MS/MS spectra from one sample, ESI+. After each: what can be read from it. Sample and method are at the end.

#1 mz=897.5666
'460.279' '100'
'461.282' '29'
'417.234' '21'
'438.297' '13'
'544.339' '12' (C26H52NNaO7P+)
'523.357' '11' (C25H51N2O9+)
'462.278' '7'
'536.068' '7'
'104.135' '6'
'460.391' '6'
Result: A weak lead: LPE O-16:1, C21H44NO6P, [2M+Na]+. This ion alone may not settle the call. Eluted at 417 s.

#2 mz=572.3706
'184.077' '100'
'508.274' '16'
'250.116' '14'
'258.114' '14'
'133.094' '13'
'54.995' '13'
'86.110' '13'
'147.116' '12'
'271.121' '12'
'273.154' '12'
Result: Ion formula C30H55NO7P+; adduct and structure open. This scan alone may not settle the call. Eluted at 424 s.

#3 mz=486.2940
'443.252' '100' (C21H41NaO6P+ (C2H5N lost))
'176.996' '39'
'444.258' '13'
'459.211' '10'
'120.975' '9'
'210.971' '8'
'425.241' '8' (C21H39NaO5P+ (C2H7NO lost))
'190.963' '7'
'486.294' '7' (C23H46NNaO6P+ (precursor))
'363.285' '7' (C21H40NaO3+)
Result: A weak lead: LPE O-18:2, C23H46NO6P, [M+Na]+. Eluted at 426 s.

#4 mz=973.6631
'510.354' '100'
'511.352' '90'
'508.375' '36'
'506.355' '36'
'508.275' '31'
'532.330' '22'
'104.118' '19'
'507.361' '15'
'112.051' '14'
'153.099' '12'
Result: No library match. No confident formula. Low-mass fragments fit 104.118 C4H14N3+. Eluted at 428 s.

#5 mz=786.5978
'184.077' '100' (C12H10NO+)
'323.147' '15'
'259.194' '12' (C17H25NO+•)
'267.201' '11'
'267.139' '11' (C18H19O2+)
'609.604' '10'
'251.996' '10'
'95.094' '9'
'186.075' '9'
'351.184' '9'
Result: Ion formula probably C44H85NO8P+. Class: Glycerophospholipids. Eluted at 431 s.

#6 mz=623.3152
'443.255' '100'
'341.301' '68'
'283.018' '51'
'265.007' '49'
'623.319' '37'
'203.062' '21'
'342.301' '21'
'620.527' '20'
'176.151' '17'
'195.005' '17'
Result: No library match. No confident formula. Mass differences fit C6H12O6 to 443.255. Eluted at 438 s.

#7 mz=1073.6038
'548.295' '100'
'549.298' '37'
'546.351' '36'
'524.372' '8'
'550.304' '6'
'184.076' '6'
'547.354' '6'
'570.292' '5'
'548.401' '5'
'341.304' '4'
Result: Ion formula C48H96N2NaO18P2+; adduct and structure open. This ion alone may not settle the call. Much of the strong signal is not assigned to this ion. Eluted at 441 s.

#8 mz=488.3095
'445.267' '100' (C21H43NaO6P+ (C2H5N lost))
'176.994' '58'
'446.269' '33'
'145.997' '15' (C2H6NNaO3P+)
'447.276' '15'
'365.303' '14' (C21H42NaO3+)
'120.969' '12' (C2H2O4P+)
'445.337' '10'
'260.183' '10'
'123.142' '10'
Result: A weak lead: LPE O-18:1, C23H48NO6P, [M+Na]+. Eluted at 456 s.

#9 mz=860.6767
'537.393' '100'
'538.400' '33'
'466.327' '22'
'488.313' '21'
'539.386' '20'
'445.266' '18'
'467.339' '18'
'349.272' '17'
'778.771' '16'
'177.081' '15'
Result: Ion formula probably C55H90NO6+. Eluted at 458 s.

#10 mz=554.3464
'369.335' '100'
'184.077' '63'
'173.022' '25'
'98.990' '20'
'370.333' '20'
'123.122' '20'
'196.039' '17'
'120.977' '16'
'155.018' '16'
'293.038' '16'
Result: Ion formula probably C26H53NO9P+. This scan alone may not settle the call. Eluted at 485 s.

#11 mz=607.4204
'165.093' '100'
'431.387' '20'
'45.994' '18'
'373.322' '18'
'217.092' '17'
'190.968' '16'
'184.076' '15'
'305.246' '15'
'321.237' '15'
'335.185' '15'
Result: Ion formula probably C35H59O8+. This scan alone may not settle the call. Much of the strong signal is not assigned to this ion. Eluted at 494 s.

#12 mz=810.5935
'184.076' '100' (C12H10NO+)
'537.389' '27' (C28H58O7P+)
'207.993' '24'
'146.987' '19'
'810.594' '17' (C44H86NNaO8P+ (precursor))
'666.588' '13' (C39H82NNaO3P+)
'295.940' '12'
'191.017' '12'
'537.505' '11'
'539.392' '11'
Result: Ion formula probably C44H86NNaO8P+. This ion alone may not settle the call. Eluted at 497 s.

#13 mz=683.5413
'353.266' '100' (C19H38NaO4+)
'354.270' '21'
'351.250' '15' (C19H36NaO4+)
'353.317' '3'
'339.064' '3'
'291.193' '3'
'399.280' '3'
'358.158' '3'
'352.242' '3'
'368.185' '3'
Result: Ion formula C38H76NaO8+; adduct and structure open. This scan alone may not settle the call. Eluted at 509 s.

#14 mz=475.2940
'251.048' '100'
'307.108' '74' (C16H20O4P+)
'363.173' '35' (C20H28O4P+)
'252.048' '16'
'147.119' '14'
'475.292' '13' (C28H44O4P+ (precursor))
'308.110' '13'
'364.178' '11'
'180.147' '11'
'197.012' '10'
Result: Ion formula probably C28H44O4P+. This scan alone may not settle the call. Eluted at 520 s.
Structure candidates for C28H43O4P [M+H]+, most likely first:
bis(4-tert-butylphenyl) 2-ethylhexyl phosphate, CCCCC(CC)COP(=O)(Oc1ccc(C(C)(C)C)cc1)Oc1ccc(C(C)(C)C)cc1 (0.24)
CC(C)(C)CC(C)(C)c1ccc(OP(=O)(O)Oc2ccc(C(C)(C)CC(C)(C)C)cc2)cc1 (0.19)
bis(4-octylphenyl) hydrogen phosphate, CCCCCCCCc1ccc(OP(=O)(O)Oc2ccc(CCCCCCCC)cc2)cc1 (0.04)
2-hexyldecyl diphenyl phosphate, CCCCCCCCC(CCCCCC)COP(=O)(Oc1ccccc1)Oc1ccccc1 (0.03)
bis(2,4-ditert-butylphenyl) hydrogen phosphate, CC(C)(C)c1ccc(OP(=O)(O)Oc2ccc(C(C)(C)C)cc2C(C)(C)C)c(C(C)(C)C)c1 (0.03)
not listed (0.47)

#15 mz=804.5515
'184.076' '100' (C12H10NO+)
'749.517' '21' (C46H72NO5P+•)
'621.489' '18' (C41H65O4+)
'666.583' '18' (C44H76NO3+)
'665.591' '16' (C45H77O3+)
'185.084' '15' (C12H11NO+•)
'146.984' '15' (C4H4O4P+)
'337.273' '14' (C21H37O3+)
'164.013' '14'
'300.044' '14'
Result: Ion C46H79NO8P+, likely [M+H]+ of C46H78NO8P; structure open. Class: Glycerophospholipids. Eluted at 551 s.

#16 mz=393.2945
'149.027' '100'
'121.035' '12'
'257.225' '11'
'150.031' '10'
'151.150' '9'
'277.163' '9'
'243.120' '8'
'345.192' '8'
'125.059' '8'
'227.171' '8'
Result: Ion formula C22H42NaO4+; adduct and structure open. This scan alone may not settle the call. Much of the strong signal is not assigned to this ion. Eluted at 593 s.

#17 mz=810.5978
'184.076' '100' (C12H10NO+)
'810.600' '15' (C46H85NO8P+ (precursor))
'185.076' '11'
'808.562' '9'
'125.002' '8'
'186.077' '7'
'749.527' '5'
'457.224' '5'
'301.219' '5'
'624.316' '5'
Result: Probably PC 38:4, C46H84NO8P, as [M+H]+. Eluted at 594 s.

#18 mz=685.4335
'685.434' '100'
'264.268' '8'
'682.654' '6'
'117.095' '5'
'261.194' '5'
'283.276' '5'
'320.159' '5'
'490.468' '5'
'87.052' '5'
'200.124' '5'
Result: Ion formula C42H63NaO4P+; adduct and structure open. This ion alone may not settle the call. Eluted at 598 s.

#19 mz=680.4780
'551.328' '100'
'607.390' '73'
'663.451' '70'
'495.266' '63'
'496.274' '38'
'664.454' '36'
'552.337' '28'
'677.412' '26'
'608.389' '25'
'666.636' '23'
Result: Ion formula probably C42H67NO4P+. Eluted at 603 s.

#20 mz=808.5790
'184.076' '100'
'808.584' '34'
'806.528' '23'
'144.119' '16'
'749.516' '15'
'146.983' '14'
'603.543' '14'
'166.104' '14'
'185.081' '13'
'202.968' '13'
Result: Ion formula probably C46H83NO8P+. This scan alone may not settle the call. Eluted at 606 s.

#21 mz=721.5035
'685.434' '100'
'551.326' '49' (C34H48O4P+)
'607.388' '39' (C38H56O4P+)
'495.260' '30'
'663.456' '23' (C42H64O4P+ (C2H6N2 lost))
'184.075' '22' (C12H10NO+)
'608.401' '18'
'664.459' '16' (C42H65O4P+•)
'161.078' '14'
'665.454' '13' (C41H64NO4P+•)
Result: Ion formula probably C44H70N2O4P+. This ion alone may not settle the call. Eluted at 607 s.

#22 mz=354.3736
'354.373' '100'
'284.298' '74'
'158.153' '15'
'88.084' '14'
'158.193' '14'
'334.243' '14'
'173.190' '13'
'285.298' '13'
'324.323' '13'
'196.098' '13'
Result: Ion formula C23H48NO+; adduct and structure open. This scan alone may not settle the call. Much of the strong signal is not assigned to this ion. Eluted at 620 s.

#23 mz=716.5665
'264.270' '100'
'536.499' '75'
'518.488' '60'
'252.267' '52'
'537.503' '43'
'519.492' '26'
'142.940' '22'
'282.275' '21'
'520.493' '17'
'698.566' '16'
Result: Ion C40H78NO9+, likely [M+H]+ of C40H77NO9; structure open. Eluted at 645 s.

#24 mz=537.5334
'282.280' '100' (C18H36NO+)
'299.305' '23' (C18H39N2O+)
'283.284' '20'
'281.296' '14' (C18H37N2+)
'300.309' '11'
'318.797' '10'
'535.308' '5'
'136.091' '5'
'256.266' '5'
'149.139' '5'
Result: Ion C34H69N2O2+, likely [M+H]+ of C34H68N2O2; structure open. Eluted at 649 s.
Structure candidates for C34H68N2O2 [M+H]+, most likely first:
N-[2-(hexadecanoylamino)ethyl]hexadecanamide, CCCCCCCCCCCCCCCC(=O)NCCNC(=O)CCCCCCCCCCCCCCC (0.20)
2-hexyl-N-[2-(2-hexyldecanoylamino)ethyl]decanamide, CCCCCCCCC(CCCCCC)C(=O)NCCNC(=O)C(CCCCCC)CCCCCCCC (0.03)
not listed (0.77)

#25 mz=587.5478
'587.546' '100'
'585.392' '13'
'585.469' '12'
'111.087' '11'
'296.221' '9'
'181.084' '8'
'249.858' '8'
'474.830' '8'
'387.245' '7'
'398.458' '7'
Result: Ion formula probably C36H72N2NaO2+. This ion alone may not settle the call. Eluted at 651 s.

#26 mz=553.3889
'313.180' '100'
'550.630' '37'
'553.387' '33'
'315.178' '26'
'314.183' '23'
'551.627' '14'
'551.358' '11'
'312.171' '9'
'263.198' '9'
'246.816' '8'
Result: Ion formula probably C33H54NaO5+. This scan alone may not settle the call. Eluted at 664 s.

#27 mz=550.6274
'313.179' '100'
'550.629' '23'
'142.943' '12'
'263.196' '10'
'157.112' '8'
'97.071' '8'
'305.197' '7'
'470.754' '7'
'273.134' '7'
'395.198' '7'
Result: Ion formula probably C38H80N+. Much of the strong signal is not assigned to this ion. Eluted at 664 s.

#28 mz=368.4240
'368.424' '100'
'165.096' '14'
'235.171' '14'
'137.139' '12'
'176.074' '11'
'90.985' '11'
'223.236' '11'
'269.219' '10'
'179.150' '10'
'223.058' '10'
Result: Ion formula probably C25H54N+. This scan alone may not settle the call. Much of the strong signal is not assigned to this ion. Eluted at 730 s.

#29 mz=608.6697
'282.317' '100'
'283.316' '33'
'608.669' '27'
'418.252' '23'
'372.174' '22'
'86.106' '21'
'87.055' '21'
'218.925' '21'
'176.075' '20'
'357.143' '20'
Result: Ion formula probably C41H86NO+. Much of the strong signal is not assigned to this ion. Eluted at 744 s.

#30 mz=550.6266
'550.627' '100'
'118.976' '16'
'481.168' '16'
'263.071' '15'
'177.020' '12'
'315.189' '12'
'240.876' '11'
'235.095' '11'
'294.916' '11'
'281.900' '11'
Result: Ion formula probably C38H80N+. This scan alone may not settle the call. Much of the strong signal is not assigned to this ion. Eluted at 746 s.

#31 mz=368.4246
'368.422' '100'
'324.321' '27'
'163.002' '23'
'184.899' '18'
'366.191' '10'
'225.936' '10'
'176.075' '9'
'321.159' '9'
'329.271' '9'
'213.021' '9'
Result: Ion formula probably C25H54N+. Eluted at 762 s.

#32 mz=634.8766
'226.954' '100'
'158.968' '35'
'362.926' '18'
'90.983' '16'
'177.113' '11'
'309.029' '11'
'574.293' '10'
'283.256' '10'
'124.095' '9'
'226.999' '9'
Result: Reads as inorganic or metal-containing ion. This scan alone may not settle the call. Eluted at 792 s.

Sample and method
Organism or sample type: Mus musculus
Acquired on: maXis
Sex: female
Health: healthy
Method: extraction methanol-water (1:1); C18 positive ESI
Extract: methanol-water (1:1)
Genotype: germ free
Study: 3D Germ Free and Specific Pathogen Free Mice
Keywords: mouse
